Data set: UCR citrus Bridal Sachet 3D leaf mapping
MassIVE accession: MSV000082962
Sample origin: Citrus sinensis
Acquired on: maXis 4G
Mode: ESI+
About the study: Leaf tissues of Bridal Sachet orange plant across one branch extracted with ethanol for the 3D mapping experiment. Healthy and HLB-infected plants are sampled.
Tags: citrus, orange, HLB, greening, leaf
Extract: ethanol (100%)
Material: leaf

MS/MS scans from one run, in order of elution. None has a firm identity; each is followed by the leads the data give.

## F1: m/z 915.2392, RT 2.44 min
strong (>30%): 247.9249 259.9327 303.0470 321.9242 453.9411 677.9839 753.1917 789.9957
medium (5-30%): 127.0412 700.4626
Tentative composition C39H47O25+. This scan alone may not settle the call.

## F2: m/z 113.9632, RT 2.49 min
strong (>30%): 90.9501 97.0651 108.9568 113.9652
Reads as inorganic or metal-containing ion. This scan alone may not settle the call. (p = 0.69)

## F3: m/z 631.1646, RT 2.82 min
strong (>30%): 301.0715 [C16H13O6+] 631.1662 [precursor]
medium (5-30%): 177.0480 231.0488 303.0798 375.0418 [C10H15O15+] 393.0637 463.1267 473.1826 [C25H29O9+] 609.1914
Tentative composition C28H32NaO15+. This scan alone may not settle the call. (p = 0.81)

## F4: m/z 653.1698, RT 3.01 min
strong (>30%): 347.0759 [C17H15O8+]
medium (5-30%): 127.0421 175.0915 332.0505 332.0793 348.0852 349.0824 371.1097 [C20H19O7+] 497.9063 541.0753 [C22H21O16+]
Tentative composition C29H33O17+. (p = 0.83)

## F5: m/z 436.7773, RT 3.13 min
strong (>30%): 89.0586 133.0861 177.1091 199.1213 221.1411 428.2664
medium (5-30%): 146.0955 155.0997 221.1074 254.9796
Small ions: 89.0586 C4H9O2+. Commonly read as 89.0586 (polyethylene glycol unit), though other structures fit. Formula: undetermined. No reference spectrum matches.

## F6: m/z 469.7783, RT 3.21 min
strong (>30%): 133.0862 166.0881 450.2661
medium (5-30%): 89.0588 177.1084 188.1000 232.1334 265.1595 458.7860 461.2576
Small ions: 89.0588 C4H9O2+. Commonly read as 89.0588 (polyethylene glycol unit), though other structures fit. Formula: undetermined. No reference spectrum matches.

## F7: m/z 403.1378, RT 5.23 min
strong (>30%): 373.0914 [C19H17O8+ (loss of C2H6)] 403.1379 [precursor]
medium (5-30%): 358.0691 374.0937 388.1184
weak (<5%): 183.0269 [C8H7O5+] 301.0779 327.0939 355.0754 357.0632
[M+H]+ of C21H22O8; a weak lead is Nobiletin, COc1ccc(-c2cc(=O)c3c(OC)c(OC)c(OC)c(OC)c3o2)cc1OC or something close to it. Likely class: Flavonoids. (p = 0.56).
Chance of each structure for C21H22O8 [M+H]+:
- 0.26 Nobiletin, COc1ccc(-c2cc(=O)c3c(OC)c(OC)c(OC)c(OC)c3o2)cc1OC
- 0.06 COc1ccc(OC)c(-c2cc(=O)c3c(OC)c(OC)c(OC)c(OC)c3o2)c1
- 0.04 Hexamethylquercetagetin, COc1ccc(-c2oc3cc(OC)c(OC)c(OC)c3c(=O)c2OC)cc1OC
- 0.64 not listed

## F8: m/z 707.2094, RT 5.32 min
strong (>30%): 365.0960 366.1036
medium (5-30%): 87.0445 [C4H7O2+] 335.0490 351.2371 384.1383 521.8746 562.9521 681.7593 705.0957
[2M+Na]+ of C19H18O6; a weak lead is 6-Demethoxytangeretin, COc1ccc(-c2cc(=O)c3c(OC)cc(OC)c(OC)c3o2)cc1 or something close to it. This ion alone may not settle the call. (p = 0.55)

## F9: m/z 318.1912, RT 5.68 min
strong (>30%): 135.0792 [C9H11O+] 163.0757 [C10H11O2+] 181.1238 209.1135 241.1408 [C13H21O4+ (loss of C2H7NO2)] 255.1257 269.1371 [C14H21O5+ (loss of CH7NO)] 270.1375
medium (5-30%): 107.0859 [C8H11+] 164.0781
C15H28NO6+; most likely C15H24O6 as [M+NH4]+. No structure assigned. This scan alone may not settle the call. (p = 0.92)

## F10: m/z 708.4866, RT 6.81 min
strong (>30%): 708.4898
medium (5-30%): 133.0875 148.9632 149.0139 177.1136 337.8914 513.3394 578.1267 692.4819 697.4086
The ion is C36H70NO12+. This scan alone may not settle the call.

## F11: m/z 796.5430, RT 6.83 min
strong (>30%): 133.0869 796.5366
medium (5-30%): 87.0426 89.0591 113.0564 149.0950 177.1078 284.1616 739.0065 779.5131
Neutral losses: NH3 to 779.5131. Small ions: 89.0591 C4H9O2+, 87.0426 C4H7O2+. Commonly read as 89.0591 (polyethylene glycol unit), though other structures fit. Formula: undetermined. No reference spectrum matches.

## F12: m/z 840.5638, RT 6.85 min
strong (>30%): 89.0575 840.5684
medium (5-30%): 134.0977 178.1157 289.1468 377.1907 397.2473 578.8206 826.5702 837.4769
Tentative composition C42H82NO15+. This spectrum alone may not be enough to confirm it.

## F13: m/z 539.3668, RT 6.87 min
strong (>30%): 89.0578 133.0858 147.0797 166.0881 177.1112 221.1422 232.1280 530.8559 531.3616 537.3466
Small ions: 89.0578 C4H9O2+. Commonly read as 89.0578 (polyethylene glycol unit), though other structures fit. Formula: undetermined. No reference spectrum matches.

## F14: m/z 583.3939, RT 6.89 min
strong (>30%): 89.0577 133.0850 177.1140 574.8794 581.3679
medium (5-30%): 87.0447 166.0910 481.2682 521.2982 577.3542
Small ions: 87.0447 C4H7O2+. Formula: undetermined. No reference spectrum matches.

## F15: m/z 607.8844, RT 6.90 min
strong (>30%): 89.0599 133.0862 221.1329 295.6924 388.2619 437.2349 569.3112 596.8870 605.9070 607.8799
Small ions: 89.0599 C4H9O2+. Commonly read as 89.0599 (polyethylene glycol unit), though other structures fit. Formula: undetermined. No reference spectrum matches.

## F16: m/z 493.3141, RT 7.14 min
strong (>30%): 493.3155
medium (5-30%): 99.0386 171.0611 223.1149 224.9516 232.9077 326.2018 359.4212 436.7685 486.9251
Tentative composition C26H46NaO7+. This ion alone may not settle the call.

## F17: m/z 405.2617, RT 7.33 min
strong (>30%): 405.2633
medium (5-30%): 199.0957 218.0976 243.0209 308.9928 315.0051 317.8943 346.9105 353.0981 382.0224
Tentative composition C22H38NaO5+. This ion alone may not settle the call.

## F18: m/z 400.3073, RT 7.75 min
strong (>30%): 271.1552 [C14H23O5+] 383.2802 [C22H39O5+ (loss of NH3)]
medium (5-30%): 89.0610 121.0640 [C8H9O+] 133.0869 165.0922 233.1891 272.1540 277.2145 384.2792
Tentative composition C22H42NO5+. (p = 0.59)

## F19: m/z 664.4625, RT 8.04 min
strong (>30%): 664.4625 [precursor]
medium (5-30%): 89.0577 233.1887 277.2133 [C18H29O2+] 647.4378 [C34H63O11+ (loss of NH3)] 648.4422
weak (<5%): 121.0643 [C8H9O+] 133.0872 177.1135 649.4396
Tentatively Oxtoxynol-10, CC(C)(C)CC(C)(C)c1ccc(OCCOCCOCCOCCOCCOCCOCCOCCOCCOCCO)cc1 (C34H62O11, [M+NH4]+). Likely class: Benzene and substituted derivatives. (p = 0.58).
Chance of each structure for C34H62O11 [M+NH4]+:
- 0.58 Oxtoxynol-10, CC(C)(C)CC(C)(C)c1ccc(OCCOCCOCCOCCOCCOCCOCCOCCOCCOCCO)cc1
- 0.10 CCCCCCCCc1ccc(OCCOCCOCCOCCOCCOCCOCCOCCOCCOCCO)cc1
- 0.04 CCCCCC(C)(C)c1ccc(OCCOCCOCCOCCOCCOCCOCCOCCOCCOCCO)cc1
- 0.28 not listed

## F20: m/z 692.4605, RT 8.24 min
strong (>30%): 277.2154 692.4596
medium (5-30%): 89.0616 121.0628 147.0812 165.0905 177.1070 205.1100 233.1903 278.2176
Tentative composition C36H67O12+. The selected precursor is its M+1 isotope peak.

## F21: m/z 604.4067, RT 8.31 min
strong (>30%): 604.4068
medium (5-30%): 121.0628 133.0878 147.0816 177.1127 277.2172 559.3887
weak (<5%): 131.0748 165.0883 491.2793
Tentative composition C28H62NO10S+. This spectrum alone may not be enough to confirm it.

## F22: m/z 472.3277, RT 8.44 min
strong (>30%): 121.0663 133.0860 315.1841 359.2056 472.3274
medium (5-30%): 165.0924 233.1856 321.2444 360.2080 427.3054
Neutral losses: CH3NO to 427.3054. Formula: undetermined. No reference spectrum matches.

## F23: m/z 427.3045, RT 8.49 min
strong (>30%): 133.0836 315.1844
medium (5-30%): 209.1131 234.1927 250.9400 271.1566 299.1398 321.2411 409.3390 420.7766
Tentative composition C24H43O6+. This ion alone may not settle the call. Much of the strong signal is not assigned to this ion.

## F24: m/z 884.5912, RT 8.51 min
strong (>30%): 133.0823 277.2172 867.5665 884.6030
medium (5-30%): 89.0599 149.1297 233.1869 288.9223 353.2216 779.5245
Neutral losses: NH3 to 867.5665. Small ions: 89.0599 C4H9O2+. Commonly read as 89.0599 (polyethylene glycol unit), though other structures fit. Formula: undetermined. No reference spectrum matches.

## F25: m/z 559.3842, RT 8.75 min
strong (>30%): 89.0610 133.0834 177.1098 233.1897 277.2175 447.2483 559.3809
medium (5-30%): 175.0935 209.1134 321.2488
The ion is C30H55O9+. This ion alone may not settle the call.

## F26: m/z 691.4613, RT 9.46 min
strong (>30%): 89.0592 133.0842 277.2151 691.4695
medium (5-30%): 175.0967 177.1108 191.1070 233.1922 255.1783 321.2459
Small ions: 89.0592 C4H9O2+. Commonly read as 89.0592 (polyethylene glycol unit), though other structures fit. Formula: undetermined. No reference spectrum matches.

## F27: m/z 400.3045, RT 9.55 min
strong (>30%): 271.1517 [C14H23O5+] 383.2779 [C22H39O5+ (loss of NH3)]
medium (5-30%): 80.0539 121.0649 [C8H9O+] 133.0878 177.1114 253.1502 272.1559 278.2170 384.2699 [C21H38NO5+ (loss of CH4)]
Tentative composition C22H42NO5+. (p = 0.68)

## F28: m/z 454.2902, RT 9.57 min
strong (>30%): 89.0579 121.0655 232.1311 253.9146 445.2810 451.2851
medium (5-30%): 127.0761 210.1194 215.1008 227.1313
Small ions: 127.0761 C7H11O2+, 89.0579 C4H9O2+. Commonly read as 89.0579 (polyethylene glycol unit), though other structures fit. Formula: undetermined. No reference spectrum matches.

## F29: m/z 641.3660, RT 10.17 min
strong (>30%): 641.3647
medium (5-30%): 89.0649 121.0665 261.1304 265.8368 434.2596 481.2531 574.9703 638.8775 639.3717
The ion is C32H58KO10+. This ion alone may not settle the call.

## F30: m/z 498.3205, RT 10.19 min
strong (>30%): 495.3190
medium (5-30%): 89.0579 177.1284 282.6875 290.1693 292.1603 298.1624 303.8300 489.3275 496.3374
Small ions: 89.0579 C4H9O2+. Commonly read as 89.0579 (polyethylene glycol unit), though other structures fit. Formula: undetermined. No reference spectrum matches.
